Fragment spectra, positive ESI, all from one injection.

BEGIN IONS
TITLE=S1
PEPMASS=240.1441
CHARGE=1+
223.1175 43 C9H19O6+ (NH3 lost)
205.1065 9 C9H17O5+ (H2O + NH3 lost)
195.1228 77 C8H19O5+ (CH3NO lost)
177.1126 7 C8H17O4+ (CH5NO2 lost)
133.0859 40 C6H13O3+
117.0546 100 C5H9O3+
107.0703 6 C4H11O3+
103.0753 7 C5H11O2+
89.0598 67 C4H9O2+
87.0441 7 C4H7O2+
END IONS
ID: Tentatively methyl 2-[2-[2-(2-hydroxyethoxy)ethoxy]ethoxy]acetate, COC(=O)COCCOCCOCCO or a related isomer (C9H18O6, [M+NH4]+). Class: Carboxylic acids and derivatives. It comes off at 2.8 min.
Ranked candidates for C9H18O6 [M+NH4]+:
  0.44 methyl 2-[2-[2-(2-hydroxyethoxy)ethoxy]ethoxy]acetate, COC(=O)COCCOCCOCCO
  0.04 2-[2-(2-hydroxyethoxy)ethoxy]ethyl 2-methoxyacetate, COCC(=O)OCCOCCOCCO
  0.52 other

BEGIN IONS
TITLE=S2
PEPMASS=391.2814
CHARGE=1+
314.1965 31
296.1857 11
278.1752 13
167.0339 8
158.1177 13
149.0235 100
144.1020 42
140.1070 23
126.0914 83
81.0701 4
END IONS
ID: Small ions: 158.1177 C8H16NO2+, 144.1020 C7H14NO2+, 140.1070 C8H14NO+, 126.0914 C7H12NO+. It comes off at 6.2 min.

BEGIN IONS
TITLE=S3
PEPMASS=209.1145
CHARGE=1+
209.1144 100 C10H18NaO3+ (precursor)
191.1059 7
151.0864 28
151.0751 7
149.0962 42 C10H13O+ (H5NaO2 lost)
131.0857 7 C10H11+ (H7NaO3 lost)
121.1012 22 C9H13+ (CH5NaO3 lost)
109.0650 6 C7H9O+
108.0808 28
93.0699 6 C7H9+
END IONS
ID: Ion formula probably C10H18NaO3+. This ion alone may not settle the call. It comes off at 3.7 min.

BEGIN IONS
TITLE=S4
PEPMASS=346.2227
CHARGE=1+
251.1651 13 C15H23O3+ (C2H9NO3 lost)
251.1297 20
199.0968 28 C10H15O4+
173.1178 17 C9H17O3+
171.1018 72 C9H15O3+
155.1073 20 C9H15O2+
153.0910 100 C9H13O2+
137.0969 16 C9H13O+
111.0809 16 C7H11O+
99.0443 18 C5H7O2+
END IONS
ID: Ion formula probably C17H32NO6+. It comes off at 6.1 min.

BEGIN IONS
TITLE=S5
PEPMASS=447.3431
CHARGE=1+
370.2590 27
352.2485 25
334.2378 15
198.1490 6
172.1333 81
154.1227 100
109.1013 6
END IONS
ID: Formula candidates: C23H47N2O6+ (score 0.72, explains 98%). If C23H47N2O6+: fragment formulas: 370.2590 C20H36NO5+, 352.2485 C20H34NO4+, 334.2378 C20H32NO3+, 198.1490 C11H20NO2+, 172.1333 C9H18NO2+, 154.1227 C9H16NO+, 109.1013 C8H13+. It comes off at 8.4 min.

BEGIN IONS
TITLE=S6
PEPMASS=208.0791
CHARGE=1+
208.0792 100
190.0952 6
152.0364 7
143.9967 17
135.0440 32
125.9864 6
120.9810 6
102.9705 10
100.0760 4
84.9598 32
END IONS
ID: No annotation. It comes off at 6.8 min.

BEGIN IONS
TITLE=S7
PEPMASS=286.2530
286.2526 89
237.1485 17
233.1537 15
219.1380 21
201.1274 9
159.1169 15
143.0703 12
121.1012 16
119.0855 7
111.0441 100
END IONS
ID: Composition C20H32N+; not identified further. A better scan would help confirm this. Some main peaks are unassigned, so the spectrum may be mixed. It comes off at 8.8 min.

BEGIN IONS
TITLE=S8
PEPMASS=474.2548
175.0597 6 C7H11O5+
161.0811 6 C7H13O4+
133.0859 9 C6H13O3+
117.0546 10 C5H9O3+
113.0234 13 C5H5O3+
103.0390 12 C4H7O3+
99.0441 100 C5H7O2+
89.0598 14 C4H9O2+
87.0442 8 C4H7O2+
86.0965 5
END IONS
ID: C19H40NO12+; most likely C19H36O12 as [M+NH4]+. No structure assigned. It comes off at 4.2 min.

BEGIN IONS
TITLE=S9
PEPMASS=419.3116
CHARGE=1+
342.2281 34 C18H32NO5+ (C3H11NO lost)
324.2544 6 C19H34NO3+ (C2H9NO3 lost)
324.2173 11 C18H30NO4+ (C3H13NO2 lost)
200.1641 6 C11H22NO2+
172.1333 13 C9H18NO2+
170.1174 6 C9H16NO2+
158.1177 77 C8H16NO2+
154.1223 6 C9H16NO+
140.1071 100 C8H14NO+
95.0855 12 C7H11+
END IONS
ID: C21H43N2O6+; most likely C21H42N2O6 as [M+H]+. No structure assigned. It comes off at 8.1 min.

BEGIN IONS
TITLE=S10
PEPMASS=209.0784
209.0785 100 C9H14NaO4+ (precursor)
191.1052 24
163.1118 21
151.0756 25 C9H11O2+ (H3NaO2 lost)
149.0962 44
145.1014 21
135.0807 14 C9H11O+ (H3NaO3 lost)
131.0857 17
109.0649 20 C7H9O+
107.0855 25 C8H11+
END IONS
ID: C9H14NaO4+; most likely C9H14O4 as [M+Na]+. No structure assigned. This ion alone may not settle the call. It comes off at 4.1 min.

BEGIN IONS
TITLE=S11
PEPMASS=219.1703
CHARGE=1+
184.1050 34
174.1126 100 C8H16NO3+ (C2H7N lost)
166.0945 9
156.1018 64 C8H14NO2+ (C2H9NO lost)
139.0754 28
128.1071 10 C7H14NO+ (C3H9NO2 lost)
127.0756 13 C7H11O2+ (C3H12N2O lost)
111.0807 9 C7H11O+
100.0475 8
99.0441 7 C5H7O2+
END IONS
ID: C10H23N2O3+; most likely C10H19NO3 as [M+NH4]+. No structure assigned. It comes off at 3.0 min.

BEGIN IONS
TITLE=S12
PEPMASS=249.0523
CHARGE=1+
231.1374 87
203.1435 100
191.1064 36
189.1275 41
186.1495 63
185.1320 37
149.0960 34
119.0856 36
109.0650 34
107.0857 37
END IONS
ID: Small ions: 109.0650 C7H9O+, 107.0857 C8H11+. It comes off at 5.8 min.

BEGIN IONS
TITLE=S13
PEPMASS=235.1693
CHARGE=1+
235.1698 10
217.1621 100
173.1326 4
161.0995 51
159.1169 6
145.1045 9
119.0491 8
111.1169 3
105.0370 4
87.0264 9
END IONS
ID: Composition C15H23O2+; not identified further. It comes off at 8.1 min.

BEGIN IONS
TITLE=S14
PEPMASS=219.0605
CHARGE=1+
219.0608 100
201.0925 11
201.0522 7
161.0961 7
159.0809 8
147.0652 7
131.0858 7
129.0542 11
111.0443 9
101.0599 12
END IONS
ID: Small ions: 147.0652 C6H11O4+, 131.0858 C10H11+, 129.0542 C6H9O3+. It comes off at 4.5 min.

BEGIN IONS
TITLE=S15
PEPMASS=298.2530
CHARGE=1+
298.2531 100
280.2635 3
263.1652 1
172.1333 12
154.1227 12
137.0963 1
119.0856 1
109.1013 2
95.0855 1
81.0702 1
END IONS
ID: Small ions: 119.0856 C9H11+, 109.1013 C8H13+, 95.0855 C7H11+, 81.0702 C6H9+. It comes off at 8.8 min.

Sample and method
Source given for the study: environmental samples
MS platform: Q Exactive
Study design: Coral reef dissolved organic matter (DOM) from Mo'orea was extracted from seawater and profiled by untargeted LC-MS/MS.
Setting: coral reef, Mo'orea
Method: Q Exactive LC-MS/MS, PPL extract
Material: seawater DOM (PPL extract)
Data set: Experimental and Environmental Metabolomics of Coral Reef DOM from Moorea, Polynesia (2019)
